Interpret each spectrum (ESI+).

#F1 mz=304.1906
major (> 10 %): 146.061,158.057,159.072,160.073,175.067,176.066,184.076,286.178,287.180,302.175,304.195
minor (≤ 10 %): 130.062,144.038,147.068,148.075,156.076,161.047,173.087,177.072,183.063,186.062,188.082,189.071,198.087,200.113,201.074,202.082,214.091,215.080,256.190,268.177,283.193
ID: Tentative composition C18H26NO3+. Eluted at 4.1 min.

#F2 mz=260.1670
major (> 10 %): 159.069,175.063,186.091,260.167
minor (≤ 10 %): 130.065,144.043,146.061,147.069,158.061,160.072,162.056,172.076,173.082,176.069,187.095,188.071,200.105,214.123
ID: Likely calcium adduct ion: CaC15H26N+. Eluted at 4.1 min.

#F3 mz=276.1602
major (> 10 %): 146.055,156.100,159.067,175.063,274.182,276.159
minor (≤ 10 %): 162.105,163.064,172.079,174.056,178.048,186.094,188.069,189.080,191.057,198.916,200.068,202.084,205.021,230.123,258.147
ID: Tentative composition C16H22NO3+. Eluted at 3.9 min.

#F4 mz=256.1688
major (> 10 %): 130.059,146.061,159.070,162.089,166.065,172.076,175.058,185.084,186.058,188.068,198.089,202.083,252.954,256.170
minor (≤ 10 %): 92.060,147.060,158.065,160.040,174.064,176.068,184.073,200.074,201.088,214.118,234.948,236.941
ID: Tentative composition C17H22NO+. A better scan would help confirm this. Some main peaks are unassigned, so the spectrum may be mixed. Eluted at 4.1 min.

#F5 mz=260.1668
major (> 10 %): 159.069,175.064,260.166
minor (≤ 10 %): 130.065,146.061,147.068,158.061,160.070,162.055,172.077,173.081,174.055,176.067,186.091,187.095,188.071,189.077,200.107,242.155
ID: Likely calcium adduct ion: CaC15H26N+. Eluted at 4.0 min.

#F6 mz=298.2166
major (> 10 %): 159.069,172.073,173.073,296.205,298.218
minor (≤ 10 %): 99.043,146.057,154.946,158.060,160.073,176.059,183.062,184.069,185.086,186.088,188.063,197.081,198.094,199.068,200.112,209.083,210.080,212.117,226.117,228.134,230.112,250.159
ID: [M+H]+ of C20H27NO; a weak lead is CCCCCCCCC=CCc1cc(=O)c2ccccc2[nH]1 or something close to it. Eluted at 4.3 min.

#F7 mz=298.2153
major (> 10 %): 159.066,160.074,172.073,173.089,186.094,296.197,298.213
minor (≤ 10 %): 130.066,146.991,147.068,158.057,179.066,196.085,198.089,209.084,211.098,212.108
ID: C20H28NO+; most likely C20H27NO as [M+H]+. No structure assigned. Eluted at 4.2 min.

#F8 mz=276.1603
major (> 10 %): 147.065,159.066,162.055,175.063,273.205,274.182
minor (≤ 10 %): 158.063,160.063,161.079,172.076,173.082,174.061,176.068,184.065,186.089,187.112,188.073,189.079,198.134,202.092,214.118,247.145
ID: Composition C16H22NO3+; not identified further. A better scan would help confirm this. Some main peaks are unassigned, so the spectrum may be mixed. Eluted at 4.2 min.

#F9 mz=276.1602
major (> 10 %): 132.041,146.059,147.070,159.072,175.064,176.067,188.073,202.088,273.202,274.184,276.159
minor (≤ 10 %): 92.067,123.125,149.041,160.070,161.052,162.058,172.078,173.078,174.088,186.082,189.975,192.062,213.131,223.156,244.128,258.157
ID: C16H22NO3+; most likely C16H21NO3 as [M+H]+. No structure assigned. Class: Quinolines and derivatives. Eluted at 4.0 min.
Annotated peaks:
  m/z 146.059 C9H8NO+
  m/z 188.073 C11H10NO2+ (loss of C5H12O)
  m/z 202.088 C12H12NO2+ (loss of C4H10O)
  m/z 276.159 C16H22NO3+ precursor
Structure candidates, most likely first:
  0.14 2-heptyl-1,3-dihydroxyquinolin-4-one, CCCCCCCc1c(O)c(=O)c2ccccc2n1O as [M+H]+
  0.11 1-hydroxy-2-(7-hydroxyheptyl)quinolin-1-ium-4-ol, OCCCCCCCc1cc(O)c2ccccc2[n+]1O as [M+H]+
  0.11 3-hydroxy-2-(7-hydroxyheptyl)-1H-quinolin-4-one, OCCCCCCCc1nc2ccccc2c(O)c1O as [M+H]+ (in silico)
  0.64 none of these

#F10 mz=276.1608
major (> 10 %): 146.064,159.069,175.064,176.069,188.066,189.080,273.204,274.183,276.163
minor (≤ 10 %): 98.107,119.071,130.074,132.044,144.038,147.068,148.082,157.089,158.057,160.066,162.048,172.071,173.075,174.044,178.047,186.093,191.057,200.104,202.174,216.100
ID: Composition C16H22NO3+; not identified further. A better scan would help confirm this. Eluted at 4.1 min.

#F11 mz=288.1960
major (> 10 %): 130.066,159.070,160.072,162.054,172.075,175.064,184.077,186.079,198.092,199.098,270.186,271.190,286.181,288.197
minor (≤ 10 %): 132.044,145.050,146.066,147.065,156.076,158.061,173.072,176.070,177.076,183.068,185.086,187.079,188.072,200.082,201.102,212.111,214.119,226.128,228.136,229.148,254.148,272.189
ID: Tentative composition C18H26NO2+. A better scan would help confirm this. Eluted at 3.9 min.
Annotated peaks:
  m/z 130.066 C9H8N+
  m/z 132.044 C8H6NO+
  m/z 158.061 C10H8NO+
  m/z 162.054 C9H8NO2+
  m/z 172.075 C11H10NO+
  m/z 188.072 C11H10NO2+
  m/z 270.186 C18H24NO+ (loss of H2O)
  m/z 288.197 C18H26NO2+ precursor

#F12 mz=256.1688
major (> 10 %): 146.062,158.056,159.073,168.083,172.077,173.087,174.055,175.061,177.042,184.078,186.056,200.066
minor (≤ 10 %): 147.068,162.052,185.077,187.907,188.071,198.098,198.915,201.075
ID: Tentative composition C17H22NO+. May be an in-source fragment. Some main peaks are unassigned, so the spectrum may be mixed. Eluted at 4.1 min.

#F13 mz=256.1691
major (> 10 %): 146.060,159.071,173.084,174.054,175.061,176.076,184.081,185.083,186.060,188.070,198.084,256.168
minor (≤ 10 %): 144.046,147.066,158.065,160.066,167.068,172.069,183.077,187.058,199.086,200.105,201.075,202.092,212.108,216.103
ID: Tentative composition C17H22NO+. May be an in-source fragment. Some main peaks are unassigned, so the spectrum may be mixed. Eluted at 4.2 min.

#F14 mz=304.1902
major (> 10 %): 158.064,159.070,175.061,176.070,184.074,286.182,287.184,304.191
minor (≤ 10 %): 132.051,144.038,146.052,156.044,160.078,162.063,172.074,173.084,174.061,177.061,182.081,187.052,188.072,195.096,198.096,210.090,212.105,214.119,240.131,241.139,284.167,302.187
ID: Tentative composition C18H26NO3+. A better scan would help confirm this. Eluted at 4.0 min.
Annotated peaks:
  m/z 156.044 C10H6NO+
  m/z 176.070 C10H10NO2+
  m/z 188.072 C11H10NO2+
  m/z 286.182 C18H24NO2+ (loss of H2O)

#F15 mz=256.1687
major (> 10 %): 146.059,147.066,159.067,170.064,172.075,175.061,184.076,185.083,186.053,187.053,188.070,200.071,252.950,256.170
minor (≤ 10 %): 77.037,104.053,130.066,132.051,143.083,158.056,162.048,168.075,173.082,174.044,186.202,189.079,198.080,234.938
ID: Likely calcium adduct ion: CaC13H28O2+. May be an in-source fragment. Eluted at 4.2 min.

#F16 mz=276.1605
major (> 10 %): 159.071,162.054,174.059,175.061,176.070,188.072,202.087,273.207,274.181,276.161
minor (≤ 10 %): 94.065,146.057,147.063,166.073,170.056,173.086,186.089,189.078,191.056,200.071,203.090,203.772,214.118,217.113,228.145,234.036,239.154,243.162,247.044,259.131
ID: C16H22NO3+; most likely C16H21NO3 as [M+H]+. No structure assigned. Class: Quinolines and derivatives. Eluted at 4.1 min.
Annotated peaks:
  m/z 94.065 C6H8N+
  m/z 162.054 C9H8NO2+
  m/z 176.070 C10H10NO2+
  m/z 186.089 C12H12NO+ (loss of C4H10O2)
  m/z 188.072 C11H10NO2+ (loss of C5H12O)
  m/z 202.087 C12H12NO2+ (loss of C4H10O)
  m/z 259.131 C16H19O3+ (loss of NH3)
  m/z 276.161 C16H22NO3+ precursor
Structure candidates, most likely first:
  0.14 2-heptyl-1,3-dihydroxyquinolin-4-one, CCCCCCCc1c(O)c(=O)c2ccccc2n1O as [M+H]+
  0.11 1-hydroxy-2-(7-hydroxyheptyl)quinolin-1-ium-4-ol, OCCCCCCCc1cc(O)c2ccccc2[n+]1O as [M+H]+
  0.11 3-hydroxy-2-(7-hydroxyheptyl)-1H-quinolin-4-one, OCCCCCCCc1nc2ccccc2c(O)c1O as [M+H]+ (in silico)
  0.64 none of these

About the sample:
Organism: Pseudomonas aeruginosa
Mass spectrometer: microTOF LC
Sample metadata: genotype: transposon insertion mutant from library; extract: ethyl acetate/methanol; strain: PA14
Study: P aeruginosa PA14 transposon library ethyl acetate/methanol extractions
Tags: proteomics
